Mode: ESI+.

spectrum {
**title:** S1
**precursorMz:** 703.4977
312.3002 [1]
419.2228 [1] "C18H36NaO9+"
700.5499 [1]
703.4974 [100] "C36H72NaO11+ (precursor)"
}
Likely formula C36H72O11 ([M+Na]+, ion C36H72NaO11+). Likely class: Fatty Acyls. This scan alone may not settle the call. Retention 7.9 min.
Candidates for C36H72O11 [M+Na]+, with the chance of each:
CCCCCCCCCCCCCCCCCC(=O)OCCOCCOCCOCCOCCOCCOCCOCCOCCO, p=0.43
other, p=0.57

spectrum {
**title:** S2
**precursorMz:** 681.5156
80.0545 [1]
89.0592 [3]
117.0912 [1]
121.0971 [1]
122.0719 [1]
133.0863 [8]
177.1117 [6] "C8H17O4+"
184.0715 [3]
221.1360 [3]
265.1490 [1]
265.1714 [1]
267.1731 [1]
269.1439 [1]
279.2245 [1]
311.2439 [2]
311.2941 [100] "C20H39O2+"
312.2986 [20]
313.3001 [3]
401.2159 [1]
443.3697 [2]
444.2724 [1]
444.3719 [1]
665.4651 [1]
675.4541 [2]
678.4031 [2]
678.4509 [6]
678.5069 [2]
678.9362 [4]
679.4390 [5]
679.4979 [2]
679.9485 [1]
681.5143 [15] "C36H73O11+ (precursor)"
}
Likely formula C36H72O11 ([M+H]+, ion C36H73O11+). This scan alone may not settle the call. Retention 7.9 min.
Candidates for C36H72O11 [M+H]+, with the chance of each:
CCCCCCCCCCCCCCCCCC(=O)OCCOCCOCCOCCOCCOCCOCCOCCOCCO, p=0.28
other, p=0.72

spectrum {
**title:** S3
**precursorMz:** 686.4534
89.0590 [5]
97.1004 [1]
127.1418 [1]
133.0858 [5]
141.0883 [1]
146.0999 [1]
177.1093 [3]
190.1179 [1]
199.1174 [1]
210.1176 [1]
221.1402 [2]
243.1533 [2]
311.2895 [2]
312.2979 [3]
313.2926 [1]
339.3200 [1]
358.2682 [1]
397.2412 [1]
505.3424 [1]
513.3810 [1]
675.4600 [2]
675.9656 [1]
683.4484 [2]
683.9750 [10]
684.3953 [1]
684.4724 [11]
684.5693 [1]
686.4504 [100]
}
Low-mass fragments fit 133.0858 C6H13O3+, 97.1004 C7H13+, 89.0590 C4H9O2+. Retention 7.9 min.

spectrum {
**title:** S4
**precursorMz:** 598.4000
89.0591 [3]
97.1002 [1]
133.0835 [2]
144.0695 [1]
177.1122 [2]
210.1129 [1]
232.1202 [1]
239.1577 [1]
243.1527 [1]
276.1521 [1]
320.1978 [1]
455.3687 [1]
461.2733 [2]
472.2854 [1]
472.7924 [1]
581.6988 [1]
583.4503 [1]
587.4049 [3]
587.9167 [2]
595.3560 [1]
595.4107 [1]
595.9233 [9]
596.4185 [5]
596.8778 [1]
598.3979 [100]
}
Low-mass fragments fit 97.1002 C7H13+, 89.0591 C4H9O2+. Retention 8.0 min.

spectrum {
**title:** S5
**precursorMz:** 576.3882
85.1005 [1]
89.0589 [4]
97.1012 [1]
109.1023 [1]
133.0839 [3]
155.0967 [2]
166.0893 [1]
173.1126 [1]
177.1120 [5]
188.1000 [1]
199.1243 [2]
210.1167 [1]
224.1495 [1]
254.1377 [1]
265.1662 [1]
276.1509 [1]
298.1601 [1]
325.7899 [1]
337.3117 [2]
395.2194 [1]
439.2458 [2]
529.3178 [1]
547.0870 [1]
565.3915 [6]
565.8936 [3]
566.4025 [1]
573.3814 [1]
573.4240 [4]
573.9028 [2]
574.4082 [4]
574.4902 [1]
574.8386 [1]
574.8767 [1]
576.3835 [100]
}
Low-mass fragments fit 97.1012 C7H13+, 89.0589 C4H9O2+, 85.1005 C6H13+. Retention 8.0 min.

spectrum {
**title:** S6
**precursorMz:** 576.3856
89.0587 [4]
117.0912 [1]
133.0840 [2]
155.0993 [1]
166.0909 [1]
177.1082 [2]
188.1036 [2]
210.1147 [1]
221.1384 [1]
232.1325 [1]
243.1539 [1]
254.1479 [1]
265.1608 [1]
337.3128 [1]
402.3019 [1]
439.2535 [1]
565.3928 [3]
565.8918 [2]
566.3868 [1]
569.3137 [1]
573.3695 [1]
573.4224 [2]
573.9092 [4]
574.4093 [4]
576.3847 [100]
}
Low-mass fragments fit 117.0912 C6H13O2+, 89.0587 C4H9O2+. Retention 8.0 min.

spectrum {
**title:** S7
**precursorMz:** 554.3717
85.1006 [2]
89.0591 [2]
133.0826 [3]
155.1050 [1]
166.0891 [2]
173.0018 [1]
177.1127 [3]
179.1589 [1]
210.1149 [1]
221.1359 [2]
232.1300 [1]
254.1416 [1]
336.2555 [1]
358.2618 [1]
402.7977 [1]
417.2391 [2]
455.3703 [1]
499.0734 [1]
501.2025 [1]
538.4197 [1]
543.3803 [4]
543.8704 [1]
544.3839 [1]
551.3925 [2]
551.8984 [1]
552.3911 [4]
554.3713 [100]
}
Low-mass fragments fit 89.0591 C4H9O2+, 85.1006 C6H13+. Retention 8.1 min.

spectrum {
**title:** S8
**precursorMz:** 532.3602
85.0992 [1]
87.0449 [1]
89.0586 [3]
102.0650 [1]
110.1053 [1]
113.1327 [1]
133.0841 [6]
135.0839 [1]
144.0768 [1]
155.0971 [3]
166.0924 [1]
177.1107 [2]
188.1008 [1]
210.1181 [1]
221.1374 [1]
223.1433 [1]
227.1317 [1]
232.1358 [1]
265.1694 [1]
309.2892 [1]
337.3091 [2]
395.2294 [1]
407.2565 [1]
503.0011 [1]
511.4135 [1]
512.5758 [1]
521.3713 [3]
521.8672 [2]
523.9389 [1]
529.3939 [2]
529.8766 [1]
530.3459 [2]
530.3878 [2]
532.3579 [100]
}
Low-mass fragments fit 113.1327 C8H17+, 102.0650 C3H8N3O+, 89.0586 C4H9O2+. Retention 8.1 min.

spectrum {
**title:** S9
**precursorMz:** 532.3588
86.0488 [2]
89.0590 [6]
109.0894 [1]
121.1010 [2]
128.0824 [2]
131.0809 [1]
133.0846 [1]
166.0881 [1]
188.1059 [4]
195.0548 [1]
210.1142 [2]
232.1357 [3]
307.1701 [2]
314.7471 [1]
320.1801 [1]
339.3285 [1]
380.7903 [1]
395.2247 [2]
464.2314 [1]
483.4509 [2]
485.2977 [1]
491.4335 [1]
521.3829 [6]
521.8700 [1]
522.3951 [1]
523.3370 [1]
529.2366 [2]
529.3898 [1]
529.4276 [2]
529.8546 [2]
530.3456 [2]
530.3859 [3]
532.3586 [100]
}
Low-mass fragments fit 131.0809 C5H11N2O2+, 121.1010 C9H13+, 89.0590 C4H9O2+. Retention 8.1 min.

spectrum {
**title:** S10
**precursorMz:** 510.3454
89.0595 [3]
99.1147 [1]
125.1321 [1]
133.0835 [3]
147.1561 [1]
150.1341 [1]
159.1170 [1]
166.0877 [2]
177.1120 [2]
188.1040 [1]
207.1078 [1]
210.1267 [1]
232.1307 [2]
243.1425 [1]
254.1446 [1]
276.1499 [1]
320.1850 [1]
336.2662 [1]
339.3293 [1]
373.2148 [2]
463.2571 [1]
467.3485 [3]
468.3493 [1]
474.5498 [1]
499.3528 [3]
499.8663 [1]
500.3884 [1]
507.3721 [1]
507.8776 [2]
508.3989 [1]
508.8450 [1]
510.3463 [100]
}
Tentative composition C25H54NO5P2+. This scan alone may not settle the call. Retention 8.1 min.

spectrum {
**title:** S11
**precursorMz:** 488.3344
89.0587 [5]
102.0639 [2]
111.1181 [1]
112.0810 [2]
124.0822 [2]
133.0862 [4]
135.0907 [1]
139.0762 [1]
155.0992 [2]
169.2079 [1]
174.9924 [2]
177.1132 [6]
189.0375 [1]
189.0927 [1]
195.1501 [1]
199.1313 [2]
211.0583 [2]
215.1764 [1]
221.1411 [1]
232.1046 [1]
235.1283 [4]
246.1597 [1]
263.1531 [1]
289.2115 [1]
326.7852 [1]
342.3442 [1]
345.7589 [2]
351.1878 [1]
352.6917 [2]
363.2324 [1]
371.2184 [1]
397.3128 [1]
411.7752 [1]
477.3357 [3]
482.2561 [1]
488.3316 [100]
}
Low-mass fragments fit 135.0907 C8H11N2+, 89.0587 C4H9O2+. Retention 8.1 min.

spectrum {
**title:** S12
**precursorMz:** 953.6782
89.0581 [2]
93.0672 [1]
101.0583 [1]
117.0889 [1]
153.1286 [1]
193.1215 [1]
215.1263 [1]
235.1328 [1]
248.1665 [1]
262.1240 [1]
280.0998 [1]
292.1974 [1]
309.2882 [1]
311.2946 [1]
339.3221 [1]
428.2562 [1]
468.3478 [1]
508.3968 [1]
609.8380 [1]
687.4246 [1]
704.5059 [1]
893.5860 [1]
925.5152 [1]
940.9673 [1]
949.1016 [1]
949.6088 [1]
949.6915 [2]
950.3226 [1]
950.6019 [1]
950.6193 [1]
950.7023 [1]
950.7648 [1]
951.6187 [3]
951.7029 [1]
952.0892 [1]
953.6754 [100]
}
Tentative composition C48H98NaO16+. Another ion of the same compound would help confirm this. Retention 8.1 min.

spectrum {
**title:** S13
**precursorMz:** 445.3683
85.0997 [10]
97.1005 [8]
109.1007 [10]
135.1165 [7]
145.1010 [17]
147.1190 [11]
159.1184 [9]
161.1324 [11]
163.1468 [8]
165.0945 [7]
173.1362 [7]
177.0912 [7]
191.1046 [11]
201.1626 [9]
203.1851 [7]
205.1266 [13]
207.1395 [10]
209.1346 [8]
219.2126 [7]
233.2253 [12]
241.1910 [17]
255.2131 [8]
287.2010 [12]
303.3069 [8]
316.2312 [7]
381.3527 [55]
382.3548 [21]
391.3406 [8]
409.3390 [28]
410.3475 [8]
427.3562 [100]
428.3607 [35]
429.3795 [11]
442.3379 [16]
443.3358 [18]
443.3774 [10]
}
Tentative composition C29H49O3+. Retention 8.1 min.

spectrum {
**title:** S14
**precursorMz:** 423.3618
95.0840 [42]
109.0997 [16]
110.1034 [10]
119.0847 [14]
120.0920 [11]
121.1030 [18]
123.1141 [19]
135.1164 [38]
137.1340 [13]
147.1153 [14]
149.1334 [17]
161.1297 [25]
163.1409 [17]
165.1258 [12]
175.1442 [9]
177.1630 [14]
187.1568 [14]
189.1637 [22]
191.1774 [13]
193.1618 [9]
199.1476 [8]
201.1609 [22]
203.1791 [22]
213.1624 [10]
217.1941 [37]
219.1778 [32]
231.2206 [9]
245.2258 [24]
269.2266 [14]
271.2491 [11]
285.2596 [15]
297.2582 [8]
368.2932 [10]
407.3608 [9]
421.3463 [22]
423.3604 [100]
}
Composition C30H47O+; not identified further. Retention 8.1 min.

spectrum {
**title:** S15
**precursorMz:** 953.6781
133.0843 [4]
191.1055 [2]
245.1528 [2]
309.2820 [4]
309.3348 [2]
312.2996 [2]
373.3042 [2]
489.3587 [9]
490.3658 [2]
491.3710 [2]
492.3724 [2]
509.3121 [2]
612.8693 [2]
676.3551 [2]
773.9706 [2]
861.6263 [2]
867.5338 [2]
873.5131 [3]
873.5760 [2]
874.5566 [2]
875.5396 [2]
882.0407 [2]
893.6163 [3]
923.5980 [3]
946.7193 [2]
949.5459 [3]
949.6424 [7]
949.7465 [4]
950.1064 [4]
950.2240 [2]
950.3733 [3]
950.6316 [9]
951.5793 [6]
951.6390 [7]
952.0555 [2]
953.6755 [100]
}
Tentative composition C48H98NaO16+. Another ion of the same compound would help confirm this. Retention 8.1 min.
